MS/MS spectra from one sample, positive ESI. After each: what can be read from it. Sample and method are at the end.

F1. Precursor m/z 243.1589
55.055,10 = C4H7+
69.070,14 = C5H9+
71.050,55 = C4H7O+
79.054,9 = C6H7+
81.070,21 = C6H9+
85.065,20 = C5H9O+
93.070,32 = C7H9+
95.049,9 = C6H7O+
95.086,20 = C7H11+
97.065,8 = C6H9O+
99.044,100 = C5H7O2+
105.070,13 = C8H9+
107.086,34 = C8H11+
109.065,33 = C7H9O+
109.101,13 = C8H13+
119.086,8 = C9H11+
121.101,15 = C9H13+
123.080,20 = C8H11O+
123.117,18 = C9H15+
125.096,9 = C8H13O+
131.086,13 = C10H11+
133.101,76 = C10H13+
134.105,8
135.081,22
135.117,9 = C10H15+
139.112,45 = C9H15O+
149.096,11 = C10H13O+
151.112,8 = C10H15O+
163.112,11 = C11H15O+
163.148,9 = C12H19+
173.133,54
174.136,9
191.143,40
207.138,9 = C13H19O2+
209.154,38
227.128,41 = C12H19O4+
Likely formula C13H22O4 ([M+H]+, ion C13H23O4+). Confidence 0.89. tR 165 s.

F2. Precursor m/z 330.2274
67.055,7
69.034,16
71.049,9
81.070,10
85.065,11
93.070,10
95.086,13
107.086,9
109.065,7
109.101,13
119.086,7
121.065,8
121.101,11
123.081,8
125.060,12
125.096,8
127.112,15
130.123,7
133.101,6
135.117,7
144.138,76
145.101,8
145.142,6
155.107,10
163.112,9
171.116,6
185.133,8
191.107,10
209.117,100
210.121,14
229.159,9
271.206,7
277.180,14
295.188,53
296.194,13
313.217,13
Ion formula C17H32NO5+; adduct and structure open. tR 165 s.

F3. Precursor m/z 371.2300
71.049,7 = C4H7O+
73.029,9 = C3H5O2+
81.070,9 = C6H9+
87.044,6 = C4H7O2+
89.060,100 = C4H9O2+
93.070,7 = C7H9+
95.049,8 = C6H7O+
95.086,11 = C7H11+
99.044,20 = C5H7O2+
107.086,11 = C8H11+
109.065,8 = C7H9O+
109.101,6 = C8H13+
123.081,13 = C8H11O+
125.060,8 = C7H9O2+
125.096,11 = C8H13O+
127.075,9 = C7H11O2+
127.112,7 = C8H15O+
133.086,58 = C6H13O3+
141.091,11 = C8H13O2+
143.107,7 = C8H15O2+
149.096,7 = C10H13O+
153.091,16 = C9H13O2+
163.076,6 = C10H11O2+
165.091,9 = C10H13O2+
167.107,7 = C10H15O2+
177.112,11 = C8H17O4+
183.102,11 = C10H15O3+
195.102,10 = C11H15O3+
209.118,6
209.154,12 = C13H21O2+
213.112,19
291.195,8
309.205,10
319.191,6
335.186,7
337.201,7
[M+H]+ of C16H34O9; probably Octaethylene glycol, OCCOCCOCCOCCOCCOCCOCCOCCO or a near isomer. Confidence 0.74. tR 164 s.
Possible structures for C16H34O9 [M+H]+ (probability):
- Octaethylene glycol, OCCOCCOCCOCCOCCOCCOCCOCCO 48%
- none of these 52%

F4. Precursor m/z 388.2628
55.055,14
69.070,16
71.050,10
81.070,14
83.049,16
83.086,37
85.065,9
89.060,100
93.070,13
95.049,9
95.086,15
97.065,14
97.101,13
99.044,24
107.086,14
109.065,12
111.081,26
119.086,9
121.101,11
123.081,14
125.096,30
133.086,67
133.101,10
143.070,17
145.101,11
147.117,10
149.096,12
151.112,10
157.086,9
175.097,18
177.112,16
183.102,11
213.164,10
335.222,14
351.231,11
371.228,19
By mass alone: 147.117 C11H15+, 145.101 C11H13+, 133.101 C10H13+, 121.101 C9H13+, 119.086 C9H11+, 107.086 C8H11+, 97.101 C7H13+, 95.086 C7H11+, 93.070 C7H9+, 89.060 C4H9O2+, 83.086 C6H11+, 81.070 C6H9+, 71.050 C4H7O+, 69.070 C5H9+, 55.055 C4H7+. Possible markers: 89.060 (polyethylene glycol unit). Formula: undetermined. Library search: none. tR 166 s.

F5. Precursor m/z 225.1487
55.055,5 = C4H7+
71.049,18 = C4H7O+
75.044,5 = C3H7O2+
79.054,6 = C6H7+
81.070,8 = C6H9+
83.049,21 = C5H7O+
85.065,39 = C5H9O+
91.054,7 = C7H7+
93.070,11 = C7H9+
95.049,5 = C6H7O+
95.086,8 = C7H11+
97.065,5 = C6H9O+
99.044,41 = C5H7O2+
105.070,6 = C8H9+
107.086,20 = C8H11+
109.065,21 = C7H9O+
109.101,8 = C8H13+
119.049,100 = C8H7O+
119.086,5 = C9H11+
120.053,9
121.101,7 = C9H13+
123.081,19 = C8H11O+
125.096,7 = C8H13O+
133.101,10 = C10H13+
140.083,11
147.117,6 = C11H15+
149.096,12 = C10H13O+
155.107,47 = C9H15O2+
156.110,5
163.076,61 = C10H11O2+
164.079,8
165.055,5
165.128,5 = C11H17O+
173.133,6
207.138,22 = C13H19O2+
225.149,54 = precursor
Likely formula C13H20O3 ([M+H]+, ion C13H21O3+). Confidence 0.71. tR 166 s.

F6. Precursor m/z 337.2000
60.081,7
71.050,6 = C4H7O+
81.070,12 = C6H9+
85.029,84 = C4H5O2+
85.065,11 = C5H9O+
93.070,11 = C7H9+
95.049,8 = C6H7O+
95.086,15 = C7H11+
99.044,10 = C5H7O2+
105.070,10 = C8H9+
107.086,15 = C8H11+
109.065,12 = C7H9O+
109.101,6 = C8H13+
111.080,9 = C7H11O+
119.086,12 = C9H11+
121.102,9 = C9H13+
123.081,13 = C8H11O+
125.096,20 = C8H13O+
127.112,10 = C8H15O+
133.101,13 = C10H13+
135.080,7 = C9H11O+
137.096,7 = C9H13O+
143.107,11 = C8H15O2+
147.080,6 = C10H11O+
147.117,21 = C11H15+
149.096,8 = C10H13O+
151.075,7 = C9H11O2+
153.091,7 = C9H13O2+
157.049,6 = C7H9O4+
161.097,6 = C11H13O+
165.090,9 = C10H13O2+
175.112,13 = C12H15O+
209.116,7 = C12H17O3+
277.144,14 = C16H21O4+
319.189,9 = C19H27O4+
337.199,100 = precursor
Best ion formula, uncertain: C19H29O5+. This ion alone may not settle the call. Confidence 0.73. tR 164 s.

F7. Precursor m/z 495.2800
67.055,19 = C5H7+
69.070,17 = C5H9+
81.070,70 = C6H9+
85.065,71 = C5H9O+
89.060,64
93.070,26 = C7H9+
95.086,53 = C7H11+
97.101,20 = C7H13+
99.081,27 = C6H11O+
105.070,24 = C8H9+
107.086,38 = C8H11+
109.101,41 = C8H13+
119.086,26 = C9H11+
121.101,30 = C9H13+
123.117,17 = C9H15+
125.096,51 = C8H13O+
126.022,42
131.086,17 = C10H11+
133.086,40
133.101,100 = C10H13+
135.117,24 = C10H15+
145.101,38 = C11H13+
147.117,32 = C11H15+
149.132,29 = C11H17+
157.101,33 = C12H13+
159.117,44 = C12H15+
161.133,18 = C12H17+
173.132,23 = C13H17+
227.127,25 = C12H19O4+
253.195,18 = C19H25+
283.242,64 = C21H31+
285.258,29 = C21H33+
335.237,19 = C24H31O+
351.163,19 = C19H27O4S+
447.347,20
495.285,50
Best ion formula, uncertain: C27H43O6S+. Confidence 0.69. tR 163 s.

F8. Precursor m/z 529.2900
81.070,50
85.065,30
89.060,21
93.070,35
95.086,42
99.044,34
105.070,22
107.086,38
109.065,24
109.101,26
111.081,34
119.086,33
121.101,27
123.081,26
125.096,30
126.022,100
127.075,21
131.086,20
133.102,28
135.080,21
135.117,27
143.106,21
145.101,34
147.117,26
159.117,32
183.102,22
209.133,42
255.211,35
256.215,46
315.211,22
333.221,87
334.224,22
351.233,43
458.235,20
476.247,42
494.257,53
By mass alone: 159.117 C12H15+, 147.117 C11H15+, 145.101 C11H13+, 135.117 C10H15+, 133.102 C10H13+, 131.086 C10H11+, 121.101 C9H13+, 119.086 C9H11+, 109.101 C8H13+, 107.086 C8H11+, 105.070 C8H9+, 95.086 C7H11+, 93.070 C7H9+, 89.060 C4H9O2+, 81.070 C6H9+. Possible markers: 89.060 (polyethylene glycol unit). Tentative formulas, best first: C29H41N2O7+ 0.12. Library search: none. tR 162 s.

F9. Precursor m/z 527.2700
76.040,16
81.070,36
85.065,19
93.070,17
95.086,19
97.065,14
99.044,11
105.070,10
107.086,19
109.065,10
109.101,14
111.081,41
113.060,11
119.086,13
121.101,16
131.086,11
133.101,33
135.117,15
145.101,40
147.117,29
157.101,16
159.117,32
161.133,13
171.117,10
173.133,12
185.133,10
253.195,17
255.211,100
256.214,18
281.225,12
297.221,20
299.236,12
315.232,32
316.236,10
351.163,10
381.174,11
By mass alone: 173.133 C13H17+, 171.117 C13H15+, 161.133 C12H17+, 159.117 C12H15+, 157.101 C12H13+, 147.117 C11H15+, 145.101 C11H13+, 135.117 C10H15+, 133.101 C10H13+, 131.086 C10H11+, 121.101 C9H13+, 119.086 C9H11+, 109.101 C8H13+, 107.086 C8H11+, 105.070 C8H9+, 95.086 C7H11+, 93.070 C7H9+, 81.070 C6H9+, 76.040 C2H6NO2+. Formula: undetermined. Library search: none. tR 163 s.

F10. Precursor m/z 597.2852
73.029,4 = C3H5O2+
81.070,5 = C6H9+
85.065,4
87.044,4 = C4H7O2+
89.060,19 = C4H9O2+
93.070,3
95.086,5 = C7H11+
107.086,6 = C8H11+
109.101,4 = C8H13+
119.086,4 = C9H11+
121.101,6 = C9H13+
126.022,49 = C2H8NO3S+
133.086,11 = C6H13O3+
133.101,5 = C10H13+
135.117,6 = C10H15+
147.117,7 = C11H15+
149.133,7 = C11H17+
159.117,5 = C12H15+
161.133,9 = C12H17+
163.113,3
175.148,9 = C13H19+
177.112,3
177.128,4
187.148,3
189.164,5 = C14H21+
201.164,17 = C15H21+
208.064,16 = C7H14NO4S+
215.180,11 = C16H23+
288.127,4
302.142,4
321.257,9
339.269,13 = C24H35O+
340.271,3
464.283,100 = C22H42NO9+
465.287,32
482.293,6
[M+NH4]+ of C26H45NO9S2; probably Taurochenodeoxycholic acid 3-sulfate, CC(CCC(=O)NCCS(=O)(=O)O)C1CCC2C3C(O)CC4CC(OS(=O)(=O)O)CCC4(C)C3CCC12C or a near isomer. A better scan would help confirm this. Confidence 0.78. tR 161 s.
Possible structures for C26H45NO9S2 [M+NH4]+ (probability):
- Taurochenodeoxycholic acid 3-sulfate, CC(CCC(=O)NCCS(=O)(=O)O)C1CCC2C3C(O)CC4CC(OS(=O)(=O)O)CCC4(C)C3CCC12C 31%
- Taurochenodeoxycholic acid 7-sulfate, CC(CCC(=O)NCCS(=O)(=O)O)C1CCC2C3C(OS(=O)(=O)O)CC4CC(O)CCC4(C)C3CCC12C 10%
- taurodeoxycholic acid 3-sulfate, CC(CCC(=O)NCCS(=O)(=O)O)C1CCC2C3CCC4CC(OS(=O)(=O)O)CCC4(C)C3CC(O)C12C 7%
- none of these 52%

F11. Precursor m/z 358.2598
59.050,13 = C3H7O+
71.050,17 = C4H7O+
81.070,16 = C6H9+
85.065,11 = C5H9O+
93.070,14 = C7H9+
95.049,16 = C6H7O+
95.086,28 = C7H11+
97.065,12 = C6H9O+
99.044,23 = C5H7O2+
107.086,17 = C8H11+
109.065,21 = C7H9O+
109.101,14 = C8H13+
111.080,12 = C7H11O+
119.086,11 = C9H11+
121.065,12 = C8H9O+
121.101,12 = C9H13+
123.080,16 = C8H11O+
125.060,16 = C7H9O2+
125.096,18 = C8H13O+
127.112,22 = C8H15O+
133.101,13 = C10H13+
135.081,14 = C9H11O+
137.097,11 = C9H13O+
149.096,13 = C10H13O+
153.091,24 = C9H13O2+
155.107,23 = C9H15O2+
160.043,17
163.112,10 = C11H15O+
209.117,100
210.121,16
277.180,17 = C17H25O3+
295.190,92 = C17H27O4+
296.194,20
305.174,15
323.185,17
358.261,14 = precursor
Likely formula C19H32O5 ([M+NH4]+, ion C19H36NO5+). A better scan would help confirm this. Confidence 0.81. tR 165 s.

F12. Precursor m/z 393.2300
59.050,30 = C3H7O+
71.050,12 = C4H7O+
71.086,14 = C5H11+
81.070,21 = C6H9+
83.049,14 = C5H7O+
83.086,13 = C6H11+
85.065,18 = C5H9O+
93.070,17 = C7H9+
95.049,13 = C6H7O+
95.086,26 = C7H11+
97.065,15 = C6H9O+
99.044,21 = C5H7O2+
99.081,14 = C6H11O+
107.086,24 = C8H11+
109.065,17 = C7H9O+
109.101,16 = C8H13+
111.081,13 = C7H11O+
119.086,14 = C9H11+
121.101,14 = C9H13+
123.081,22 = C8H11O+
125.096,33 = C8H13O+
127.075,14 = C7H11O2+
133.101,14 = C10H13+
135.080,15 = C9H11O+
145.101,13 = C11H13+
147.117,11 = C11H15+
149.023,50 = C8H5O3+
149.096,15 = C10H13O+
150.027,30
153.091,13 = C9H13O2+
155.107,12 = C9H15O2+
160.043,12
227.128,15 = C12H19O4+
305.111,16
357.194,15
393.227,100 = precursor
Best ion formula, uncertain: C22H33O6+. A better scan would help confirm this. Confidence 0.66. tR 166 s.

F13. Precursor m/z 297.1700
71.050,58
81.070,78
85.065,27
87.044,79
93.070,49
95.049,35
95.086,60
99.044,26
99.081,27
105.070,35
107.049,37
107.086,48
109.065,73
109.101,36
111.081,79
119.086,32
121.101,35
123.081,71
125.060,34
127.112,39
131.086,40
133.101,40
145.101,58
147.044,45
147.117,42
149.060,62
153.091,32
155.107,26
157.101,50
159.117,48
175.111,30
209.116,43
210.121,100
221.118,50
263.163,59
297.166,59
By mass alone: 159.117 C12H15+, 147.117 C11H15+, 145.101 C11H13+, 133.101 C10H13+, 131.086 C10H11+, 121.101 C9H13+, 119.086 C9H11+, 109.101 C8H13+, 107.086 C8H11+, 105.070 C8H9+, 95.086 C7H11+, 93.070 C7H9+, 87.044 C4H7O2+, 81.070 C6H9+, 71.050 C4H7O+. Formula: undetermined. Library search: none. tR 165 s.

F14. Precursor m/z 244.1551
55.055,7 = C4H7+
67.055,6 = C5H7+
69.070,9 = C5H9+
71.050,18 = C4H7O+
79.055,6 = C6H7+
81.070,13 = C6H9+
83.086,7 = C6H11+
85.065,6 = C5H9O+
93.070,13 = C7H9+
95.049,7 = C6H7O+
95.086,13 = C7H11+
97.101,8 = C7H13+
99.044,26 = C5H7O2+
105.070,5 = C8H9+
107.086,15 = C8H11+
109.065,11 = C7H9O+
109.101,8 = C8H13+
119.086,6 = C9H11+
121.101,10 = C9H13+
123.081,7 = C8H11O+
123.117,6 = C9H15+
125.096,11 = C8H13O+
133.101,20 = C10H13+
135.081,7 = C9H11O+
135.117,16 = C10H15+
139.112,13 = C9H15O+
145.101,8 = C11H13+
163.112,32 = C11H15O+
173.133,14
181.122,8 = C11H17O2+
191.143,9
207.138,9
209.154,13
225.149,8
227.128,100 = C12H19O4+
228.131,14
Likely formula C12H18O4 ([M+NH4]+, ion C12H22NO4+). Confidence 0.90. tR 164 s.

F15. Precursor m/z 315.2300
71.050,9 = C4H7O+
81.070,4 = C6H9+
85.065,5 = C5H9O+
93.070,4
95.086,4 = C7H11+
97.065,5 = C6H9O+
99.044,22 = C5H7O2+
105.034,11 = C7H5O+
105.070,5 = C8H9+
107.049,100 = C7H7O+
107.086,3
108.053,9
109.065,4 = C7H9O+
121.065,4 = C8H9O+
123.081,3
127.112,6 = C8H15O+
133.065,62 = C9H9O+
133.101,3
134.068,6
145.101,3
149.060,78 = C9H9O2+
150.063,7
155.107,5 = C9H15O2+
159.081,8 = C11H11O+
173.096,5 = C12H13O+
177.091,8 = C11H13O2+
191.107,7 = C12H15O2+
195.102,4
219.102,3
245.154,3
263.164,5
279.214,3
281.174,11
297.221,15 = C21H29O+
299.149,4
315.232,11 = precursor
Best ion formula, uncertain: C21H31O2+. A better scan would help confirm this. Confidence 0.68. tR 162 s.
Possible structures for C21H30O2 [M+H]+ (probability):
- 7-Dehydropregnenolone, CC(=O)C1CCC2C3=CC=C4CC(O)CCC4(C)C3CCC12C 17%
- none of these 83%

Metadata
Source: Homo sapiens
Instrument: Q Exactive
Study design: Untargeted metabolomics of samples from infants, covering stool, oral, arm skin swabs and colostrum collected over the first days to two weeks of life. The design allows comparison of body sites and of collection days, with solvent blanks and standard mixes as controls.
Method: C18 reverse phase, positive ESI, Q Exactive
Extract: ethanol-water (9:1)
Material: feces
Time: day 1
Tags: SEED, untargeted metabolomics, fecal
